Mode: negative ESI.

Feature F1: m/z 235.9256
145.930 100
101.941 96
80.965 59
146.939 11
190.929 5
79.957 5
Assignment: Likely inorganic or metal-containing ion. RT = 3.4 min Energy setting: 30.

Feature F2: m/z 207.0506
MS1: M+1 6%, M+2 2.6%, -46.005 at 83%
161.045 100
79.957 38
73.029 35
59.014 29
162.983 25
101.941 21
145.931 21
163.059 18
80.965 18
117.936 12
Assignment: Composition C7H11O7-; not identified further. This scan alone may not settle the call. RT = 3.4 min Energy setting: 30.
Assigned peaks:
  m/z 161.045 C6H9O5-
  m/z 73.029 C3H5O2-
  m/z 59.014 C2H3O2-

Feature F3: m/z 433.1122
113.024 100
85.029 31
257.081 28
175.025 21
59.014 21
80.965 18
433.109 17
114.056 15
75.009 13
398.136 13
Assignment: Best ion formula, uncertain: C21H21O10-. The spectrum may be mixed. RT = 3.4 min Energy setting: 30.
Assigned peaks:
  m/z 433.109 C21H21O10- precursor
  m/z 257.081 C15H13O4-
  m/z 175.025 C6H7O6-
  m/z 113.024 C5H5O3-
  m/z 85.029 C4H5O2-
  m/z 75.009 C2H3O3-
  m/z 59.014 C2H3O2-

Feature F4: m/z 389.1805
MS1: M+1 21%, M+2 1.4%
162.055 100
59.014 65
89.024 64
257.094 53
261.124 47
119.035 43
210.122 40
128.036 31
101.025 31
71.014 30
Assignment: Best ion formula, uncertain: C18H29O9-. Some main peaks are unassigned, so the spectrum may be mixed. RT = 3.5 min Energy setting: 30.

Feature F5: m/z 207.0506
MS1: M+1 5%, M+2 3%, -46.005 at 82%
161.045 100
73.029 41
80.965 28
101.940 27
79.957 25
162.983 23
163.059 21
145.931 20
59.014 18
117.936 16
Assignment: Composition C7H11O7-; not identified further. This scan alone may not settle the call. RT = 3.5 min Energy setting: 30.

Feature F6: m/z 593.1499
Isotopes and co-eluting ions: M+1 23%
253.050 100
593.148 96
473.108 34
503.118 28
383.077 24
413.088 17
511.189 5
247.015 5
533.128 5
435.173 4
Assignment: [M-H]- of C27H30O15; a weak lead is O=c1c(-c2ccc(O)cc2)coc2c(C3OC(CO)C(O)C(O)C3O)c(O)c(C3OC(CO)C(O)C(O)C3O)c(O)c12 or something close to it. RT = 3.5 min Energy setting: 30.
Assigned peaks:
  m/z 593.148 C27H29O15- precursor
  m/z 533.128 C25H25O13-
  m/z 503.118 C24H23O12-
  m/z 473.108 C23H21O11-
  m/z 413.088 C21H17O9-
  m/z 383.077 C20H15O8-
  m/z 253.050 C15H9O4-
Candidates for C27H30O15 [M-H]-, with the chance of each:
  O=c1c(-c2ccc(O)cc2)coc2c(C3OC(CO)C(O)C(O)C3O)c(O)c(C3OC(CO)C(O)C(O)C3O)c(O)c12 (13%)
  Vicenin 2, O=c1cc(-c2ccc(O)cc2)oc2c(C3OC(CO)C(O)C(O)C3O)c(O)c(C3OC(CO)C(O)C(O)C3O)c(O)c12 (8%)
  something else (79%)

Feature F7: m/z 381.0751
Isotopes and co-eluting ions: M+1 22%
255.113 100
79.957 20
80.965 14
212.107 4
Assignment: Candidate ion formulas, none certain: C16H17N2O7S-, score 0.82. Top candidate: [M-H]- of C16H18N2O7S. Under C16H17N2O7S-: fragment formulas: 255.113 C15H15N2O2-, 212.107 C14H14NO-, 80.965 HO3S-. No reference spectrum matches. RT = 3.5 min Energy setting: 30.

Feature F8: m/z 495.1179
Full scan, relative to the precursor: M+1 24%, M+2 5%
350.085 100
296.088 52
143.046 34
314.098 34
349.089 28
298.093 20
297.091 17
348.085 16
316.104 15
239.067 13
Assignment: Small ions: 143.046 C5H7N2O3-. Candidate ion formulas, none certain: C20H23N4O9S-, score 0.47. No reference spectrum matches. RT = 3.5 min Energy setting: 30.

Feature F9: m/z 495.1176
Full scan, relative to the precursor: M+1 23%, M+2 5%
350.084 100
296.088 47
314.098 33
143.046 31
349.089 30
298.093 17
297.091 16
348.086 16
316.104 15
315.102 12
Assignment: Small ions: 143.046 C5H7N2O3-. Candidate ion formulas, none certain: C20H23N4O9S-, score 0.25. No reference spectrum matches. RT = 3.5 min Energy setting: 30.

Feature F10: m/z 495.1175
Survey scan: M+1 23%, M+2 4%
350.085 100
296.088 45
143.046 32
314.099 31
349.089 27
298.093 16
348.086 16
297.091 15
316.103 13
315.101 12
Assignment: Small ions: 143.046 C5H7N2O3-. Formula: undetermined. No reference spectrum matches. RT = 3.5 min Energy setting: 30.

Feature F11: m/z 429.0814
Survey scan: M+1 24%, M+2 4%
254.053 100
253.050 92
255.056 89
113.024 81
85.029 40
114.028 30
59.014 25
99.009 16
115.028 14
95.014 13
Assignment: Composition C21H17O10-; not identified further. RT = 3.5 min Energy setting: 30.
Assigned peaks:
  m/z 253.050 C15H9O4-
  m/z 113.024 C5H5O3-
  m/z 99.009 C4H3O3-
  m/z 95.014 C5H3O2-
  m/z 85.029 C4H5O2-
  m/z 59.014 C2H3O2-

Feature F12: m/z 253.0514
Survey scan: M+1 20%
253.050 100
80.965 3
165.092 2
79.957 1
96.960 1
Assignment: Likely inorganic or metal-containing ion. RT = 3.5 min Energy setting: 30.

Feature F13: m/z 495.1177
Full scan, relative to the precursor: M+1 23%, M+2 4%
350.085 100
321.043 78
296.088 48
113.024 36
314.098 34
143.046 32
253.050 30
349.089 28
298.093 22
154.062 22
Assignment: Small ions: 154.062 C6H8N3O2-, 143.046 C5H7N2O3-, 113.024 C5H5O3-. Candidate ion formulas, none certain: C20H23N4O9S-, score 0.33. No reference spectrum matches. RT = 3.6 min Energy setting: 30.

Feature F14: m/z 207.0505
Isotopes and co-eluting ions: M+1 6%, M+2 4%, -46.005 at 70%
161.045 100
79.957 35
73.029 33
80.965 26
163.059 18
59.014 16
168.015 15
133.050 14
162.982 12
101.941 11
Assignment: Composition C7H11O7-; not identified further. This scan alone may not settle the call. RT = 3.6 min Energy setting: 30.
Assigned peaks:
  m/z 161.045 C6H9O5-
  m/z 133.050 C5H9O4-
  m/z 73.029 C3H5O2-
  m/z 59.014 C2H3O2-

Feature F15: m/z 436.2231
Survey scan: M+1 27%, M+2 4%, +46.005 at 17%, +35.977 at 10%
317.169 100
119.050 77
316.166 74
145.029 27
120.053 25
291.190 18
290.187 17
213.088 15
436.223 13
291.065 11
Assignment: Likely Dicoumaroyl Spermidine, O=C(C=Cc1ccc(O)cc1)NCCCCNCCCNC(=O)C=Cc1ccc(O)cc1 (C25H31N3O4, [M-H]-). RT = 3.6 min Energy setting: 30.
Assigned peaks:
  m/z 436.223 C25H30N3O4- precursor
  m/z 316.166 C17H22N3O3-
  m/z 291.065 C18H11O4-
  m/z 290.187 C16H24N3O2-
  m/z 213.088 C9H13N2O4-
  m/z 145.029 C9H5O2-
  m/z 119.050 C8H7O-
Candidates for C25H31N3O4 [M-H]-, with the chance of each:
  Dicoumaroyl Spermidine, O=C(C=Cc1ccc(O)cc1)NCCCCNCCCNC(=O)C=Cc1ccc(O)cc1 (76%)
  NCCCNCCCCN(C(=O)C=Cc1ccc(O)cc1)C(=O)C=Cc1ccc(O)cc1 (4%)
  something else (20%)

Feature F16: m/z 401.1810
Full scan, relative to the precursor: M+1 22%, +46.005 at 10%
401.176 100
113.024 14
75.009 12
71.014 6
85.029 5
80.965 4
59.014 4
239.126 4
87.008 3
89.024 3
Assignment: Small ions: 113.024 C5H5O3-, 89.024 C3H5O3-, 87.008 C3H3O3-, 85.029 C4H5O2-, 75.009 C2H3O3-, 71.014 C3H3O2-, 59.014 C2H3O2-. Formula: undetermined. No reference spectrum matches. RT = 3.6 min Energy setting: 30.

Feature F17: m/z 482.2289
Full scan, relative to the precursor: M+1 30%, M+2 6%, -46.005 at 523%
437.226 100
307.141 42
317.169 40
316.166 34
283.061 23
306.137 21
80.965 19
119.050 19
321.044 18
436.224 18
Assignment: Best ion formula, uncertain: C26H32N3O6-. RT = 3.6 min Energy setting: 30.

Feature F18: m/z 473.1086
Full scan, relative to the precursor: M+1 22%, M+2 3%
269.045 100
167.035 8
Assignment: Best ion formula, uncertain: C23H21O11-. May be an in-source fragment. RT = 3.6 min Energy setting: 30.
Assigned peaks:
  m/z 269.045 C15H9O5-
  m/z 167.035 C8H7O4-

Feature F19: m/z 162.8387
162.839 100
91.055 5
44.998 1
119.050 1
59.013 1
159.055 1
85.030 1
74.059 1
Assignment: Formula: undetermined. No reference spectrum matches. RT = 3.6 min Energy setting: 30.

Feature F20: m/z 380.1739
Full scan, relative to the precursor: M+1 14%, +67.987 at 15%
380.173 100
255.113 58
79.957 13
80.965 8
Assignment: Candidate ion formulas, none certain: C16H30NO7S-, score 0.44. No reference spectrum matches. RT = 3.6 min Energy setting: 30.

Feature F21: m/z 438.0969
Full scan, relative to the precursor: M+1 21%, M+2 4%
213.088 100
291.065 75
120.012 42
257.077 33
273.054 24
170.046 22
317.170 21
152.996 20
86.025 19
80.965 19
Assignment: Candidate ion formulas, none certain: C18H20N3O8S-, score 0.86. Top candidate: [M-H]- of C18H21N3O8S. Under C18H20N3O8S-: main product ions: 291.065 C10H15N2O6S-, 273.054 C10H13N2O5S-, 257.077 C10H13N2O6-, 213.088 C9H13N2O4-, 170.046 C7H8NO4-, 120.012 C3H6NO2S-, 86.025 C3H4NO2-, 80.965 HO3S-. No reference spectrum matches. RT = 3.6 min Energy setting: 30.

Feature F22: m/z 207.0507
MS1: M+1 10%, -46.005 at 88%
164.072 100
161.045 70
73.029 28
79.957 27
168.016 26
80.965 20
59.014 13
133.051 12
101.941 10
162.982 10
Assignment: Composition C7H11O7-; not identified further. Some main peaks are unassigned, so the spectrum may be mixed. RT = 3.6 min Energy setting: 30.

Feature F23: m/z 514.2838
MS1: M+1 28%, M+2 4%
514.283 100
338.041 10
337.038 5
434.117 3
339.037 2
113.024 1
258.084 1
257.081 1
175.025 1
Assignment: Best ion formula, uncertain: C26H44NO7S-. This scan alone may not settle the call. RT = 3.6 min Energy setting: 30.

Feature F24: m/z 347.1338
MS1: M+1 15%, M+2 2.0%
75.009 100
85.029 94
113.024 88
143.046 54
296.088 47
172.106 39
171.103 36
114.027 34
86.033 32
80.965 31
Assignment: Best ion formula, uncertain: C15H23O9-. RT = 3.7 min Energy setting: 30.

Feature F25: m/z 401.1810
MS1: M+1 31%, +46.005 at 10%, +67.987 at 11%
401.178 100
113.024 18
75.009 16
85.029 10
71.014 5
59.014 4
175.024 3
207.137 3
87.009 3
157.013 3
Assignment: Small ions: 113.024 C5H5O3-, 87.009 C3H3O3-, 85.029 C4H5O2-, 75.009 C2H3O3-, 71.014 C3H3O2-, 59.014 C2H3O2-. Formula: undetermined. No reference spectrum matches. RT = 3.7 min Energy setting: 30.

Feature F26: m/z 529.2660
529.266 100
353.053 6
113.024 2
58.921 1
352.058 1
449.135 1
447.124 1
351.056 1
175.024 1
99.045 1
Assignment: Best ion formula, uncertain: C26H41O11-. This ion alone may not settle the call. RT = 3.7 min Energy setting: 30.

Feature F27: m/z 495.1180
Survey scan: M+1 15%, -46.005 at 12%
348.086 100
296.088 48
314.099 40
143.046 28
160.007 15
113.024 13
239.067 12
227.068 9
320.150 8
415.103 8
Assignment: Small ions: 143.046 C5H7N2O3-, 113.024 C5H5O3-. Candidate ion formulas, none certain: C20H23N4O9S-, score 0.21. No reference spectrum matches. RT = 3.7 min Energy setting: 30.

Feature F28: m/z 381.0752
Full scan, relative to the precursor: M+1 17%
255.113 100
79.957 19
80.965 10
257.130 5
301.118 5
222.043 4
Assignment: Candidate ion formulas, none certain: C16H17N2O7S-, score 0.76. Top candidate: [M-H]- of C16H18N2O7S. Under C16H17N2O7S-: assigned ions: 257.130 C15H17N2O2-, 255.113 C15H15N2O2-, 222.043 C7H12NO5S-, 80.965 HO3S-. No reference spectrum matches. RT = 3.7 min Energy setting: 30.

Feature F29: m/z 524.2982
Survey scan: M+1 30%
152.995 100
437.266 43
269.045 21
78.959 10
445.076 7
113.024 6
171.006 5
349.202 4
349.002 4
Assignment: Tentatively the lipid LPS 18:0 (C24H48NO9P, [M-H]-). RT = 3.7 min Energy setting: 30.
Assigned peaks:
  m/z 437.266 C21H42O7P-
  m/z 171.006 C3H8O6P-
  m/z 152.995 C3H6O5P-
  m/z 113.024 C5H5O3-
  m/z 78.959 O3P-

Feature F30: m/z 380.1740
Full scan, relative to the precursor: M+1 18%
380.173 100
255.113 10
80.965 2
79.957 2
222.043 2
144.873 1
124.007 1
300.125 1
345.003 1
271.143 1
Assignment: Candidate ion formulas, none certain: C16H30NO7S-, score 0.27. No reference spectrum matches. RT = 3.7 min Energy setting: 30.

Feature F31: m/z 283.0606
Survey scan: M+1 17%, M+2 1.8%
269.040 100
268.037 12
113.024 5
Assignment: Ion C16H11O5-, likely [M-H]- of C16H12O5; structure open. Some main peaks are unassigned, so the spectrum may be mixed. RT = 3.7 min Energy setting: 30.

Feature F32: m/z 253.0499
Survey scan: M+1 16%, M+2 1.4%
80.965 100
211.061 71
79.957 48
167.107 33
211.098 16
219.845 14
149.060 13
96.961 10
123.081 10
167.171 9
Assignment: Likely inorganic or metal-containing ion. This scan alone may not settle the call. RT = 3.7 min Energy setting: 30.

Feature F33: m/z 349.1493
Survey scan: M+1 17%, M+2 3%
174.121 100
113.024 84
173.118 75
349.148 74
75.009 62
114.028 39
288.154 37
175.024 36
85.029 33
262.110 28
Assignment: Ion C15H25O9-, likely [M-H]- of C15H26O9; structure open. RT = 3.7 min Energy setting: 30.
Assigned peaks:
  m/z 349.148 C15H25O9- precursor
  m/z 175.024 C6H7O6-
  m/z 173.118 C9H17O3-
  m/z 113.024 C5H5O3-
  m/z 85.029 C4H5O2-
  m/z 75.009 C2H3O3-

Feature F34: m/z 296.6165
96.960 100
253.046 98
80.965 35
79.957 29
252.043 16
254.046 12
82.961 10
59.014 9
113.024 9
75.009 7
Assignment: Likely inorganic or metal-containing ion. This scan alone may not settle the call. RT = 3.7 min Energy setting: 30.

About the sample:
Organism or sample type: Mus musculus
Mass spectrometer: Thermo Orbitrap Exploris 120
Strain: C57BL/6J
Extract: 80% methanol-water
Treatment: sodium fluoride (gavage)
Dose: 12 mg/kg
Time: 8 weeks
Material: ileal contents
Data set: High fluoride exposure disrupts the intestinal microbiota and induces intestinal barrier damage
